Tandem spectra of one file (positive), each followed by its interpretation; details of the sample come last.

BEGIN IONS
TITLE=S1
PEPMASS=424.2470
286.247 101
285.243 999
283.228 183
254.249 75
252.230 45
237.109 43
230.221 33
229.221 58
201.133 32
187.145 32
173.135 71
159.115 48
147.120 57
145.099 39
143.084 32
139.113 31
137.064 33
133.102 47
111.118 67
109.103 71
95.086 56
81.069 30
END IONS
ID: Precursor loses C2H8NO4P to 283.228. Low-mass fragments fit 111.118 C8H15+, 95.086 C7H11+. Formula: undetermined. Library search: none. Elutes at 342 s.

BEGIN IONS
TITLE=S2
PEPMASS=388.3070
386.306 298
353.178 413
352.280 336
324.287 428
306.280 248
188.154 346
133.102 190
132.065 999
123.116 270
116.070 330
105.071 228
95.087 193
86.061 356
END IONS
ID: Ion C21H42NO5+, likely [M+H]+ of C21H41NO5; structure open. Elutes at 353 s.

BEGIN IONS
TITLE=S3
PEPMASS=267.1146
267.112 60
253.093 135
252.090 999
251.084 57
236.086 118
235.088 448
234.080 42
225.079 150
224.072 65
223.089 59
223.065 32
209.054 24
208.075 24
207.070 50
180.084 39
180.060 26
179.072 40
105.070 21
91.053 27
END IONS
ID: Likely metal adduct ion. Confidence 0.80. Elutes at 349 s.

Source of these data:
Organism or sample type: Ceratotherium simum simum
Acquired on: maXis
Preparation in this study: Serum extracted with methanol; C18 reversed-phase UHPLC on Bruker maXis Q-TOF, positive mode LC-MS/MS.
Material: serum
Extract: methanol
Project: SD Zoo - Rhino serum - 2020
